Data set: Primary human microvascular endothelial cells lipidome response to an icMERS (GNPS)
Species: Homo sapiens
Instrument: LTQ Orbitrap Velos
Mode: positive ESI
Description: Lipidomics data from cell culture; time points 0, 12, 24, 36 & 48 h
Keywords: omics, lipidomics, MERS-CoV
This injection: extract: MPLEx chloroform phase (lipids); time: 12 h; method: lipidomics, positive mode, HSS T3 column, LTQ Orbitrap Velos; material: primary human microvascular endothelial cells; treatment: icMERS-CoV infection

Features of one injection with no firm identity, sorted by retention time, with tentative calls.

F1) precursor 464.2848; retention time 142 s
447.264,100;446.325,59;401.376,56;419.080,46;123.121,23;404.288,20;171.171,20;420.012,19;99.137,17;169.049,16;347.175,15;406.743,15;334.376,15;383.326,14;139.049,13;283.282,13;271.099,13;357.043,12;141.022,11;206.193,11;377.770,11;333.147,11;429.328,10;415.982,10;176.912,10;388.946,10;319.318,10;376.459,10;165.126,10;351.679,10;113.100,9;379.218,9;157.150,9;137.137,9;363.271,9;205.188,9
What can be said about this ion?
Fragments with one fitting formula: 139.049 C6H7N2O2+. No formula scored well. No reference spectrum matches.

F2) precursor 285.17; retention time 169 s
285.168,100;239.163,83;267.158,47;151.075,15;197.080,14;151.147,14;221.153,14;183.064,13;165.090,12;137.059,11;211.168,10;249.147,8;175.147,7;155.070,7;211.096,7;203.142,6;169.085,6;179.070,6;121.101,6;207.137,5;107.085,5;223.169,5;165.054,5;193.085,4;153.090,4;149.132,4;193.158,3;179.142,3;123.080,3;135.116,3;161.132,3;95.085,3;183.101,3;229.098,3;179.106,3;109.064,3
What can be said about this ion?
Fragments with one fitting formula: 155.070 C8H11O3+, 151.147 C11H19+, 121.101 C9H13+, 107.085 C8H11+. No formula scored well. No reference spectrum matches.

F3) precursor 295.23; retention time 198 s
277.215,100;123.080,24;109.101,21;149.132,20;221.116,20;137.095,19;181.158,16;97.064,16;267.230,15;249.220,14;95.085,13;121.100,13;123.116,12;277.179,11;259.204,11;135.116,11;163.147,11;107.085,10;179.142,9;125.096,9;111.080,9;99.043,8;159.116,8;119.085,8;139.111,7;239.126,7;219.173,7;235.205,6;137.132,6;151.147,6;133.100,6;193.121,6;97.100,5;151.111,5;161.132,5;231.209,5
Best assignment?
Fragments with one fitting formula: 95.085 C7H11+. No formula scored well. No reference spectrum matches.

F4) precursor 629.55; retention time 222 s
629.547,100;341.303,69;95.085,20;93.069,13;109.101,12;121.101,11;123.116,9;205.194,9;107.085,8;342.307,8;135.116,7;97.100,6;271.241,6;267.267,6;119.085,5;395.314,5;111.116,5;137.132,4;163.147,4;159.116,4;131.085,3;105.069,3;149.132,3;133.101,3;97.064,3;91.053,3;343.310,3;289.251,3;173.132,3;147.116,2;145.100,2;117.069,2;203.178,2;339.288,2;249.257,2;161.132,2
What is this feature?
Fragments with one fitting formula: 163.147 C12H19+, 159.116 C12H15+, 137.132 C10H17+, 135.116 C10H15+, 123.116 C9H15+, 121.101 C9H13+, 119.085 C9H11+, 111.116 C8H15+, 109.101 C8H13+, 107.085 C8H11+, 97.100 C7H13+, 95.085 C7H11+, 93.069 C7H9+. No formula scored well. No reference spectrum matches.

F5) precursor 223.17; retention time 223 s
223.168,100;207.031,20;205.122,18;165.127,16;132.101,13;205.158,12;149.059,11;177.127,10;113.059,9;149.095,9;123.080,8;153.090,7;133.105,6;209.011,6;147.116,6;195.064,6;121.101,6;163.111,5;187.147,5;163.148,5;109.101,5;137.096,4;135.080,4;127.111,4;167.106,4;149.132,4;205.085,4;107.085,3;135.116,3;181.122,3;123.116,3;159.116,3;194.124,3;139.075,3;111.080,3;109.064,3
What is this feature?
Fragments with one fitting formula: 165.127 C11H17O+, 163.148 C12H19+, 163.111 C11H15O+, 149.132 C11H17+, 149.095 C10H13O+, 147.116 C11H15+, 137.096 C9H13O+, 135.116 C10H15+, 135.080 C9H11O+, 123.116 C9H15+, 123.080 C8H11O+, 121.101 C9H13+, 109.101 C8H13+, 107.085 C8H11+. No formula scored well. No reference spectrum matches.

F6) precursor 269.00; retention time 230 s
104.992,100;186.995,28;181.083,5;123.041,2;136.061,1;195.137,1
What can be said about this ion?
No formula scored well. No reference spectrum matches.

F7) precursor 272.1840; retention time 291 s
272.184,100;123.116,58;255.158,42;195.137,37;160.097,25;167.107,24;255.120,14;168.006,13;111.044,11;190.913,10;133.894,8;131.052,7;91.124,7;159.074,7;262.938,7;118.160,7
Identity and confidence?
Fragments with one fitting formula: 167.107 C10H15O2+, 123.116 C9H15+, 111.044 C6H7O2+. No formula scored well. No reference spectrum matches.

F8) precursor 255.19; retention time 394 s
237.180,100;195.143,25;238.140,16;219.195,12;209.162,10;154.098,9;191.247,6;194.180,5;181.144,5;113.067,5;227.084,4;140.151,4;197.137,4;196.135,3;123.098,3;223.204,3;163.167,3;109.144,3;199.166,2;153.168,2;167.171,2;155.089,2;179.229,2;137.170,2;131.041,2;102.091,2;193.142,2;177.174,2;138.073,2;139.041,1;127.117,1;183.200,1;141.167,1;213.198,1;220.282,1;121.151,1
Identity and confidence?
No formula scored well. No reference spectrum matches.

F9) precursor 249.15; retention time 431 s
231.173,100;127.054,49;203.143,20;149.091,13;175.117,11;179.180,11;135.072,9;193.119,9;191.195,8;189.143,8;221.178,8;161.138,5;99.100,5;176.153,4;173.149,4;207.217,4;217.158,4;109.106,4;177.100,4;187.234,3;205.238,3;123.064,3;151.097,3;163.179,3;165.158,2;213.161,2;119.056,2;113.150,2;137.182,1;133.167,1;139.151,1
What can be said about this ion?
No formula scored well. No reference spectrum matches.

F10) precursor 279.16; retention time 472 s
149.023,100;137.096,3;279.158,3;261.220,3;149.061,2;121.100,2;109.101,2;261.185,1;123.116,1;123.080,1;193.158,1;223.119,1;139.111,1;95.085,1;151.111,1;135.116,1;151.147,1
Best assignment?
No formula scored well. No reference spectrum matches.

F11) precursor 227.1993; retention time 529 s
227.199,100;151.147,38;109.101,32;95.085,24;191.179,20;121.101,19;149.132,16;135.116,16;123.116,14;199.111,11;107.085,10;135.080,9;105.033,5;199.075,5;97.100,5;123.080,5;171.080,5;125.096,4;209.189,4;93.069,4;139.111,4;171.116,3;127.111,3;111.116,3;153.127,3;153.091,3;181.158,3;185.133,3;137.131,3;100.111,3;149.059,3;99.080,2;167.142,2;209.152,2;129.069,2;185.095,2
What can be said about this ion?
Fragments with one fitting formula: 153.127 C10H17O+, 151.147 C11H19+, 137.131 C10H17+, 127.111 C8H15O+, 125.096 C8H13O+, 123.116 C9H15+, 111.116 C8H15+, 109.101 C8H13+, 97.100 C7H13+, 95.085 C7H11+. No formula scored well. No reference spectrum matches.

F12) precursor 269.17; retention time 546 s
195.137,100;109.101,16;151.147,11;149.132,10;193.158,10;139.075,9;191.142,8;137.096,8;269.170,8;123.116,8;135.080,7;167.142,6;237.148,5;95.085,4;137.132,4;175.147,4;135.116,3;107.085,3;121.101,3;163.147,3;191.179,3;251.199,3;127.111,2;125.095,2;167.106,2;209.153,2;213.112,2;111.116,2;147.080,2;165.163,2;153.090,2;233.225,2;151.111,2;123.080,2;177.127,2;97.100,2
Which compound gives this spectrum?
No formula scored well. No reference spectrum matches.

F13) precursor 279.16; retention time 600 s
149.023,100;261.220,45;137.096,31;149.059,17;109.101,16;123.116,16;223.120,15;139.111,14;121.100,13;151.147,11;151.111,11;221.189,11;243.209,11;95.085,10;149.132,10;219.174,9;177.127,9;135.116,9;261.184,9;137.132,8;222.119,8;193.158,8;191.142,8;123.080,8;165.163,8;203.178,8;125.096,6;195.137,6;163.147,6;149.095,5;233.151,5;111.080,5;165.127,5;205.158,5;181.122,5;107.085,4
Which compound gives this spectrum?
Fragments with one fitting formula: 165.163 C12H21+, 165.127 C11H17O+, 163.147 C12H19+, 151.147 C11H19+, 151.111 C10H15O+, 149.132 C11H17+, 149.095 C10H13O+, 139.111 C9H15O+, 137.132 C10H17+, 137.096 C9H13O+, 135.116 C10H15+, 125.096 C8H13O+, 123.116 C9H15+, 123.080 C8H11O+, 121.100 C9H13+, 111.080 C7H11O+, 109.101 C8H13+, 95.085 C7H11+. No formula scored well. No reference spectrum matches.

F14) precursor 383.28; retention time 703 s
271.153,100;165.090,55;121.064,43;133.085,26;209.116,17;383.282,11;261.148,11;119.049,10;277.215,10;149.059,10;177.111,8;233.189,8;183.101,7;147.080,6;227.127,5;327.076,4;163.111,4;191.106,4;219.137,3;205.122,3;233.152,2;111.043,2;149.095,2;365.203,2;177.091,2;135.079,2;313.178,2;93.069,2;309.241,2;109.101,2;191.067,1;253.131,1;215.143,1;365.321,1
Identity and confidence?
Fragments with one fitting formula: 133.085 C6H13O3+, 121.064 C8H9O+. Commonly read as 133.085 (polyethylene glycol unit), though other structures fit. No formula scored well. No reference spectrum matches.

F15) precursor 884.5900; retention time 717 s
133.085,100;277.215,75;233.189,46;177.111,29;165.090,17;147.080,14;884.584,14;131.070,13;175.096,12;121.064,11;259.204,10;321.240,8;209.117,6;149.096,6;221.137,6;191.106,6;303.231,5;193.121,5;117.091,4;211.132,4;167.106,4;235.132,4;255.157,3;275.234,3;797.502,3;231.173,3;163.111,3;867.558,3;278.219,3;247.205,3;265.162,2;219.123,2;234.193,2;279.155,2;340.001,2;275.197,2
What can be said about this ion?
Fragments with one fitting formula: 149.096 C10H13O+, 133.085 C6H13O3+, 131.070 C6H11O3+. Commonly read as 133.085 (polyethylene glycol unit), though other structures fit. No formula scored well. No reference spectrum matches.
